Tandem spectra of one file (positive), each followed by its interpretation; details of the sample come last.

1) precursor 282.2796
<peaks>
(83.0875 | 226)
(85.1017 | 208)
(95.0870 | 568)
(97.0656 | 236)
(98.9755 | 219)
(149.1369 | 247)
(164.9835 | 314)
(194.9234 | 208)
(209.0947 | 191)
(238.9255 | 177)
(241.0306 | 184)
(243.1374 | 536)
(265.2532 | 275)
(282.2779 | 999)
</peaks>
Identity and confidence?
No formula scored well. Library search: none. It comes off at 490 s.

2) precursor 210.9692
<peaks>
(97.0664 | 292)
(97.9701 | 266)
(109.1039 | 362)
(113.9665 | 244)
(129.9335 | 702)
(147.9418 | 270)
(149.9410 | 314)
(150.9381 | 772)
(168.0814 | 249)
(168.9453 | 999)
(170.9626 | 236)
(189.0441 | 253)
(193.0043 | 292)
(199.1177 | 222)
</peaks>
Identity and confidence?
No formula scored well. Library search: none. It comes off at 493 s.

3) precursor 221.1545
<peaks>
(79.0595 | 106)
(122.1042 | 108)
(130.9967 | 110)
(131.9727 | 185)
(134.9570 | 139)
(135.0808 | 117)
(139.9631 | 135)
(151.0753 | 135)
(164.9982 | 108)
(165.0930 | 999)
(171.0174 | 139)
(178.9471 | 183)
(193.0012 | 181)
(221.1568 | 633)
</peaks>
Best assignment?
Ion formula probably C14H21O2+. It comes off at 487 s.

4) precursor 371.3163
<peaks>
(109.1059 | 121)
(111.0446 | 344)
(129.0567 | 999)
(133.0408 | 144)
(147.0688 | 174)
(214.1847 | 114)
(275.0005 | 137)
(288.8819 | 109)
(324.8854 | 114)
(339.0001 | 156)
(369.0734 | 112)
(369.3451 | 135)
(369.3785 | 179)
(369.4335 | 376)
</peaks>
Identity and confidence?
Ion formula probably C22H43O4+. Some main peaks are unassigned, so the spectrum may be mixed. It comes off at 495 s.

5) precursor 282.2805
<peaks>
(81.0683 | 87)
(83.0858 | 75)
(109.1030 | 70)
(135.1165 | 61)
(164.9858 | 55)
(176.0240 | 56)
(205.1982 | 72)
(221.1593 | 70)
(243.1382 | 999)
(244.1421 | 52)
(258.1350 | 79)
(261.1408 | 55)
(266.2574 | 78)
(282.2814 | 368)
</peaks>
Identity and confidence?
Ion formula probably C18H36NO+. This scan alone may not settle the call. Some main peaks are unassigned, so the spectrum may be mixed. It comes off at 487 s.

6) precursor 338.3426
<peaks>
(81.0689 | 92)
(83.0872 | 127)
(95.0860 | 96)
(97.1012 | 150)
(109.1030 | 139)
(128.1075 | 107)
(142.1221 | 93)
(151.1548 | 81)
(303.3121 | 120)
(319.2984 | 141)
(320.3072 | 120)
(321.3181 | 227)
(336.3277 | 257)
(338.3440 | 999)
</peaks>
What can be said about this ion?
Composition C22H44NO+; not identified further. It comes off at 495 s.

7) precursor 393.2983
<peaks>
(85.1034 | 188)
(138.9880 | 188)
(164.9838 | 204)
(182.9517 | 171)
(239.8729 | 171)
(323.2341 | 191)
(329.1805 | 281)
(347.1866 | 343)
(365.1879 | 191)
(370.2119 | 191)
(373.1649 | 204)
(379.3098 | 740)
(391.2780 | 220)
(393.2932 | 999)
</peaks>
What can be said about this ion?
No formula scored well. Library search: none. It comes off at 490 s.

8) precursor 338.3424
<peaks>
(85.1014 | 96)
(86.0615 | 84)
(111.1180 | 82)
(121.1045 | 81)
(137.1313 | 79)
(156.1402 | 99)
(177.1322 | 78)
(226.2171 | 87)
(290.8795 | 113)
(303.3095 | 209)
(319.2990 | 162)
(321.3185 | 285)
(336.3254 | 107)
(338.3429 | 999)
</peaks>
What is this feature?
Likely the lipid FA 22:1 amide (C22H43NO, [M+H]+). It comes off at 493 s.

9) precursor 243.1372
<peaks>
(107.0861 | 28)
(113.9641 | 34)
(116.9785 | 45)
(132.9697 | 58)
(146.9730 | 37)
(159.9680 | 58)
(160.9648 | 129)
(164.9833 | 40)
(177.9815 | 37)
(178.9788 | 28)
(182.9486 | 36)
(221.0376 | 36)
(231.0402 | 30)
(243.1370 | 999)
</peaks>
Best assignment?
Ion formula probably C14H20NaO2+. Another ion of the same compound would help confirm this. It comes off at 487 s.

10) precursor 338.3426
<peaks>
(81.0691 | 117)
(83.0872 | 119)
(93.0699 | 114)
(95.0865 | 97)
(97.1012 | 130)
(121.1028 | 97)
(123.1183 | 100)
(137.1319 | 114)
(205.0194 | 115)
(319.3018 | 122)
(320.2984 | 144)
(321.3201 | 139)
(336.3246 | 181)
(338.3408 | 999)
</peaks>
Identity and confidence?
No formula scored well. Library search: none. It comes off at 494 s.

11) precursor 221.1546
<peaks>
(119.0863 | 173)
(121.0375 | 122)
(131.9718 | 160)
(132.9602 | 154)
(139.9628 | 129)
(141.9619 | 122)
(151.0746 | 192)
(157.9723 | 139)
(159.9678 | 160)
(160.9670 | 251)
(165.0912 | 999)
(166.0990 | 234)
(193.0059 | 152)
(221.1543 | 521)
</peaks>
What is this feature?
Ion formula probably C14H21O2+. This scan alone may not settle the call. It comes off at 489 s.

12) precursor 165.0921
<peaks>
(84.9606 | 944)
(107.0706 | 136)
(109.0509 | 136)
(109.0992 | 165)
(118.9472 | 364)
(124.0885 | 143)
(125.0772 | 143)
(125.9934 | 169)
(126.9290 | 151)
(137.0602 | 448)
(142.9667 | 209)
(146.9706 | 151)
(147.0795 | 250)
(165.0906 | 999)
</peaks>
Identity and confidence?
No formula scored well. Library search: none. It comes off at 489 s.

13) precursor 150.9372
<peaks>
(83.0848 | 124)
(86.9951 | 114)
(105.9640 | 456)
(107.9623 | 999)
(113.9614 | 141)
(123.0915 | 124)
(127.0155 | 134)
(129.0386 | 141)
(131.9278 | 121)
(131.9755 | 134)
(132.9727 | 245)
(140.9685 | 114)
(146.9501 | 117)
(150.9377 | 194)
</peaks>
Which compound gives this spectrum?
Reads as inorganic or metal-containing ion. (p = 0.65). It comes off at 495 s.

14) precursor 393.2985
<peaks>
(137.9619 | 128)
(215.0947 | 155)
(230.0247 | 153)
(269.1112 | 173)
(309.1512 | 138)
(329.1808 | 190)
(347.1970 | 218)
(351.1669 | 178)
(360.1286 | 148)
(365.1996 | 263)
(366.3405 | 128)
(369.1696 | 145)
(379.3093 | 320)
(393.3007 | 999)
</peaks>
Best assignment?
Ion formula probably C22H42NaO4+. Another ion of the same compound would help confirm this. Some main peaks are unassigned, so the spectrum may be mixed. It comes off at 493 s.

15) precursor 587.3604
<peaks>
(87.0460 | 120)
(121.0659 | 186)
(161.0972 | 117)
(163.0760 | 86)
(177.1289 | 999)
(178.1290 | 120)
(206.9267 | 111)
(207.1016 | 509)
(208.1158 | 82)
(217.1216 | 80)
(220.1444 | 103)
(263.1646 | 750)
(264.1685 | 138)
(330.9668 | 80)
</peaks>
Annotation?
Tentatively Cc1cc(CCC(=O)OCCOCCOCCOC(=O)CCc2cc(C)c(O)c(C(C)(C)C)c2)cc(C(C)(C)C)c1O or a related isomer (C34H50O8, [M+H]+). It comes off at 492 s.

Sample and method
Mass spectrometer: maXis 4G
This injection: run type: blank
Project: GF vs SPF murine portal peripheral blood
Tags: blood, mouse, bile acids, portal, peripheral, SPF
